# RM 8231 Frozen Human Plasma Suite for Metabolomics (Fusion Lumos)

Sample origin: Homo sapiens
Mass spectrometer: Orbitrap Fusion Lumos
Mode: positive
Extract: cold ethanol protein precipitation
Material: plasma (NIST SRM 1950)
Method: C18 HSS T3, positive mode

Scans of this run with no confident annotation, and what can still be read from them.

{"Id": "F1", "Pepmass": 617.5095, "RetentionTimeS": 924, "productMz": [55.0539, 57.0693, 67.0536, 69.0691, 71.0849, 81.0691, 83.0848, 93.0692, 95.0847, 97.1003, 105.0691, 107.0848, 109.1002, 119.0846, 121.1006, 123.1158, 133.1006, 135.1157, 137.1310, 149.1320, 264.2672, 265.2705, 267.2870, 279.2311, 337.2325, 525.4722, 599.5022, 617.5104], "relInt": [5.8, 7.9, 12.2, 10.1, 4.6, 14.3, 7.7, 6.5, 18.2, 5.1, 4.4, 3.3, 8.4, 3.4, 6.3, 6.8, 3.7, 6.7, 3.7, 3.6, 5.7, 3.0, 3.6, 3.8, 5.3, 3.2, 3.6, 100.0], "ion": ["C4H7+", "C4H9+", "C5H7+", "C5H9+", "C5H11+", "C6H9+", "C6H11+", "C7H9+", "C7H11+", "C7H13+", "C8H9+", "C8H11+", "C8H13+", "C9H11+", "C9H13+", "C9H15+", "C10H13+", "C10H15+", "C10H17+", "C11H17+", "", "", "", "", "", "", "", "precursor"]}
Ion formula probably C39H69O5+.

{"Id": "F2", "Charge": "1+", "Pepmass": 636.6627, "RetentionTimeS": 925, "productMz": [69.0692, 184.0721, 268.2986, 286.3088, 368.3875, 618.6531], "relInt": [5.0, 7.6, 100.0, 9.8, 24.5, 12.4], "ion": ["C5H9+", "", "C18H38N+", "C18H40NO+", "", ""]}
Tentatively N-[(2S,3R)-3-hydroxyoctadecan-2-yl]tetracosanamide, CCCCCCCCCCCCCCCCCCCCCCCC(=O)NC(C)C(O)CCCCCCCCCCCCCCC or a related isomer (C42H85NO2, [M+H]+).
Ranked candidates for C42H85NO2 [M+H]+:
  N-[(2S,3R)-3-hydroxyoctadecan-2-yl]tetracosanamide, CCCCCCCCCCCCCCCCCCCCCCCC(=O)NC(C)C(O)CCCCCCCCCCCCCCC: 58%
  N-(1-hydroxyoctadecan-2-yl)tetracosanamide, CCCCCCCCCCCCCCCCCCCCCCCC(=O)NC(CO)CCCCCCCCCCCCCCCC: 8%
  none of these: 34%

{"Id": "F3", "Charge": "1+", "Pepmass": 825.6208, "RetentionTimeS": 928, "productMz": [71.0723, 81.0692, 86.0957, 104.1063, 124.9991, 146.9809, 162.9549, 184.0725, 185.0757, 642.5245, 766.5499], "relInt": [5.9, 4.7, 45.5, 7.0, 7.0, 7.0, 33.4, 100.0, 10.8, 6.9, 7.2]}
Fragments with one fitting formula: 104.1063 C5H14NO+, 86.0957 C5H12N+. Formula: undetermined. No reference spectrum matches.

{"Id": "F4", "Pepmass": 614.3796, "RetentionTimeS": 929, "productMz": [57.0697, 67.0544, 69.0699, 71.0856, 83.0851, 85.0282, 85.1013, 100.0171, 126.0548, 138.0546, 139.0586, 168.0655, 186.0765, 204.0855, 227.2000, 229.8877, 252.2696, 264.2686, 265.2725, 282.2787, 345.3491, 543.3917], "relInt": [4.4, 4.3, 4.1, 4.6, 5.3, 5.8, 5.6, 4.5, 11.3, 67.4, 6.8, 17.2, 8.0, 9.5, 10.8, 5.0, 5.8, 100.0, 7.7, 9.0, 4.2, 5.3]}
Fragments with one fitting formula: 85.0282 C4H5O2+, 83.0851 C6H11+. Formula: undetermined. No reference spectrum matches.

{"Id": "F5", "Charge": "1+", "Pepmass": 725.5565, "RetentionTimeS": 930, "productMz": [86.0956, 124.9989, 184.0724, 185.0755], "relInt": [12.3, 7.6, 100.0, 12.8], "ion": ["C5H12N+", "C2H6O4P+", "C5H15NO4P+", ""]}
Likely the lipid SM 36:4;O2 (C41H77N2O6P, [M+H]+).

{"Id": "F6", "Charge": "1+", "Pepmass": 588.4343, "RetentionTimeS": 930, "productMz": [86.0956, 104.1061, 146.9809, 529.3606, 588.4321], "relInt": [22.8, 100.0, 9.8, 73.2, 18.2], "ion": ["C5H12N+", "C5H14NO+", "C2H5NaO4P+", "C27H55NaO6P+ (C3H9N lost)", "precursor"]}
Likely the lipid LPC O-22:0 (C30H64NO6P, [M+Na]+).

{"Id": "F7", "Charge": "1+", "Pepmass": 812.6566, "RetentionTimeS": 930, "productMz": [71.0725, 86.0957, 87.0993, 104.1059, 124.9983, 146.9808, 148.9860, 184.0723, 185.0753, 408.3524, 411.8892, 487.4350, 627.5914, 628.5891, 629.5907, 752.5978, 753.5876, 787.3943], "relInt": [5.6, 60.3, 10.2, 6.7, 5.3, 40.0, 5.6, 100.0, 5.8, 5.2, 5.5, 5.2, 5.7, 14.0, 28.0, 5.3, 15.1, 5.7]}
Fragments with one fitting formula: 104.1059 C5H14NO+, 86.0957 C5H12N+. Formula: undetermined. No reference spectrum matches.

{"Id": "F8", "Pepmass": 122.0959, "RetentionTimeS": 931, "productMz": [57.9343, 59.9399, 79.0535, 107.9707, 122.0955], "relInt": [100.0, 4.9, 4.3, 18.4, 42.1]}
Ion formula probably C8H12N+. Some main peaks are unassigned, so the spectrum may be mixed.

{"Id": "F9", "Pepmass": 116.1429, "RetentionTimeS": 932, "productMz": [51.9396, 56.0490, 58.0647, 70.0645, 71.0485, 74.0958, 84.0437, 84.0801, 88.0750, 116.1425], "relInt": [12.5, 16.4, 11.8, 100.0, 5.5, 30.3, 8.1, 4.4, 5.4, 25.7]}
Ion formula probably C7H18N+. Some main peaks are unassigned, so the spectrum may be mixed.

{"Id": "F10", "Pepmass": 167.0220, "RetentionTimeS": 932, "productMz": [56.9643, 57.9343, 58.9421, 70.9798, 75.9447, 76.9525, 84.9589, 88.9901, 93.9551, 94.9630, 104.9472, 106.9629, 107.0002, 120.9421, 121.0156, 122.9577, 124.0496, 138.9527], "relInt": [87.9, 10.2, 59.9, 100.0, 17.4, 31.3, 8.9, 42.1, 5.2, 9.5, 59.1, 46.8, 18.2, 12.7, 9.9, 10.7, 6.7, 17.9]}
Likely inorganic or metal-containing ion.

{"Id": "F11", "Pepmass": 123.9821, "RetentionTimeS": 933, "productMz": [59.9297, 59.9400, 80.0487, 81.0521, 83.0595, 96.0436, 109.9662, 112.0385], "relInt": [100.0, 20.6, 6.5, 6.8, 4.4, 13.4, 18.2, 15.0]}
Formula: undetermined. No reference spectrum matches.

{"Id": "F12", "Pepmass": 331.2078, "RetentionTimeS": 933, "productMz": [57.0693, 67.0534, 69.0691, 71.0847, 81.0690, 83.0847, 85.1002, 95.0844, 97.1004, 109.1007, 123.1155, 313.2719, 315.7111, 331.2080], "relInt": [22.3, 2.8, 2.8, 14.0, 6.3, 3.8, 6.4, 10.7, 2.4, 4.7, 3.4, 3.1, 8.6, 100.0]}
Tentative formulas, best first: C21H31OS+ 0.61; C15H32NaO6+ 0.29. Assuming C21H31OS+: fragments: 123.1155 C9H15+, 109.1007 C8H13+, 97.1004 C7H13+, 95.0844 C7H11+, 85.1002 C6H13+, 83.0847 C6H11+, 81.0690 C6H9+, 71.0847 C5H11+, 69.0691 C5H9+, 67.0534 C5H7+, 57.0693 C4H9+. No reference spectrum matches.

{"Id": "F13", "Charge": "1+", "Pepmass": 614.4517, "RetentionTimeS": 934, "productMz": [57.0693, 86.0955, 104.1059, 146.9806, 264.2669, 313.2718, 321.2087, 339.2187, 555.3755, 614.4572], "relInt": [5.8, 25.2, 100.0, 10.3, 14.6, 4.5, 4.1, 9.0, 58.5, 11.2], "ion": ["C4H9+", "C5H12N+", "C5H14NO+", "C2H5NaO4P+", "C18H34N+", "C19H37O3+", "", "", "C29H57NaO6P+ (C3H9N lost)", ""]}
A weak lead: LPC O-24:1, C32H66NO6P, [M+Na]+.

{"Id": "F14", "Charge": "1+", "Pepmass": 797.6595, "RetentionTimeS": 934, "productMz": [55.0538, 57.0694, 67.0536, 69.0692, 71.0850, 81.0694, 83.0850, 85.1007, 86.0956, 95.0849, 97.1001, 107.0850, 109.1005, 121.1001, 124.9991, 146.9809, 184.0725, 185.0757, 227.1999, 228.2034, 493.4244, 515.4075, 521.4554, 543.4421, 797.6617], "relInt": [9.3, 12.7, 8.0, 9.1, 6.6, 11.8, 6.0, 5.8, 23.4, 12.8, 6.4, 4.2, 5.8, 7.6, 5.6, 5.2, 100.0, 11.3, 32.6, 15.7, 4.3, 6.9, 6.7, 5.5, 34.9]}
Fragments with one fitting formula: 121.1001 C9H13+, 109.1005 C8H13+, 97.1001 C7H13+, 95.0849 C7H11+, 86.0956 C5H12N+, 85.1007 C6H13+, 83.0850 C6H11+, 81.0694 C6H9+, 71.0850 C5H11+, 69.0692 C5H9+, 67.0536 C5H7+, 57.0694 C4H9+, 55.0538 C4H7+. Formula: undetermined. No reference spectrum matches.

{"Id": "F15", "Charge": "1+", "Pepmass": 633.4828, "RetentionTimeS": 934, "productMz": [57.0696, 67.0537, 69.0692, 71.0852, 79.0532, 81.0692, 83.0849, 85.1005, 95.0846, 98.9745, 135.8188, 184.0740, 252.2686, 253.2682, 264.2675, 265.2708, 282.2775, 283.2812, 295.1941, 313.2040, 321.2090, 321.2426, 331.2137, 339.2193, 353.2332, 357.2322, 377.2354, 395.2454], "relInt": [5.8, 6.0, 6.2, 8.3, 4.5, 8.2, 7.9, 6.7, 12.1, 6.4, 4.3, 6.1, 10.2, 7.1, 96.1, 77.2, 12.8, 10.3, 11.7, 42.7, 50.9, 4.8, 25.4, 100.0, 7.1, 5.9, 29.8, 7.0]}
The ion is C37H70KO5+. Another ion of the same compound would help confirm this. Some main peaks are unassigned, so the spectrum may be mixed.

{"Id": "F16", "Charge": "1+", "Pepmass": 639.4931, "RetentionTimeS": 935, "productMz": [55.0538, 57.0694, 60.0439, 67.0536, 69.0328, 69.0693, 71.0848, 79.0536, 81.0692, 83.0848, 91.0537, 93.0691, 95.0848, 97.0641, 97.1002, 107.0848, 109.1004, 121.1005, 266.2827, 267.2859, 284.2934, 285.2955, 335.3291, 337.2735, 355.3751, 359.2546, 621.6353, 639.4924], "relInt": [19.1, 17.6, 13.6, 24.3, 16.9, 20.5, 11.1, 18.6, 29.8, 14.5, 12.4, 16.1, 32.4, 13.3, 10.9, 12.9, 17.2, 11.4, 13.6, 9.6, 24.0, 15.5, 27.3, 10.0, 12.3, 9.1, 40.4, 100.0], "ion": ["C4H7+", "C4H9+", "", "C5H7+", "C4H5O+", "C5H9+", "C5H11+", "C6H7+", "C6H9+", "C6H11+", "C7H7+", "C7H9+", "C7H11+", "C6H9O+", "C7H13+", "C8H11+", "C8H13+", "C9H13+", "", "", "", "", "C23H43O+", "", "", "C23H35O3+", "", "precursor"]}
Ion formula probably C39H68NaO5+. Another ion of the same compound would help confirm this.

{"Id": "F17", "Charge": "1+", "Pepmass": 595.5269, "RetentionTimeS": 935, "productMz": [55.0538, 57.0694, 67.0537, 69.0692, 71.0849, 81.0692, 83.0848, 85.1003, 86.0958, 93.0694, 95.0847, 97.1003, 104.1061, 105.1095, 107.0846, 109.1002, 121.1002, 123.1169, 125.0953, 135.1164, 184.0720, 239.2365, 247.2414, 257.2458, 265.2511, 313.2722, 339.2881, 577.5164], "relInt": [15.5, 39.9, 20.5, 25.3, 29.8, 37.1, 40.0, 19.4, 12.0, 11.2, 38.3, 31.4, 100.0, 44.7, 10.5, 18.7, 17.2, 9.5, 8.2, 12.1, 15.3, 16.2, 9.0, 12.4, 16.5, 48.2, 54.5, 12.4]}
Fragments with one fitting formula: 125.0953 C8H13O+, 121.1002 C9H13+, 109.1002 C8H13+, 107.0846 C8H11+, 104.1061 C5H14NO+, 97.1003 C7H13+, 95.0847 C7H11+, 93.0694 C7H9+, 86.0958 C5H12N+, 85.1003 C6H13+, 83.0848 C6H11+, 81.0692 C6H9+, 71.0849 C5H11+, 69.0692 C5H9+, 67.0537 C5H7+, 57.0694 C4H9+, 55.0538 C4H7+. Formula: undetermined. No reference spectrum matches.

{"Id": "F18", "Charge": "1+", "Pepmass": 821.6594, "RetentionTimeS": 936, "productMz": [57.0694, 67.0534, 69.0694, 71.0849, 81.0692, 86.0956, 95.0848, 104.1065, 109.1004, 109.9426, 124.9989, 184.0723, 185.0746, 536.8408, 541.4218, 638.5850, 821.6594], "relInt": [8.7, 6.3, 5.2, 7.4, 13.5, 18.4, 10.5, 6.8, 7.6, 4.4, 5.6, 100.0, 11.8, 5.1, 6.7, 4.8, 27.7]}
Fragments with one fitting formula: 109.1004 C8H13+, 104.1065 C5H14NO+, 95.0848 C7H11+, 86.0956 C5H12N+, 81.0692 C6H9+, 71.0849 C5H11+, 69.0694 C5H9+, 67.0534 C5H7+, 57.0694 C4H9+. Formula: undetermined. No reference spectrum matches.

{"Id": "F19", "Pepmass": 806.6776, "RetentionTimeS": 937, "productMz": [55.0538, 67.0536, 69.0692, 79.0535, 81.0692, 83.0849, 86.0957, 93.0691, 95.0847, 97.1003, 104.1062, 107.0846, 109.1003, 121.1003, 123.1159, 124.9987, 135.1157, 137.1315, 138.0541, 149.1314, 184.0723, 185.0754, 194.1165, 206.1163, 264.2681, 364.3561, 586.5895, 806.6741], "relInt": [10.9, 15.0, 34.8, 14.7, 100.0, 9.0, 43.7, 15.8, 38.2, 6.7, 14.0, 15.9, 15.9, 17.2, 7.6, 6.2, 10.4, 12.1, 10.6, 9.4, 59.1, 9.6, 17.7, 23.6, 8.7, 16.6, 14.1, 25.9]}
Fragments with one fitting formula: 149.1314 C11H17+, 138.0541 C7H8NO2+, 137.1315 C10H17+, 135.1157 C10H15+, 123.1159 C9H15+, 121.1003 C9H13+, 109.1003 C8H13+, 107.0846 C8H11+, 104.1062 C5H14NO+, 97.1003 C7H13+, 95.0847 C7H11+, 93.0691 C7H9+, 86.0957 C5H12N+, 83.0849 C6H11+, 81.0692 C6H9+, 79.0535 C6H7+, 69.0692 C5H9+, 67.0536 C5H7+, 55.0538 C4H7+. Formula: undetermined. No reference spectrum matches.
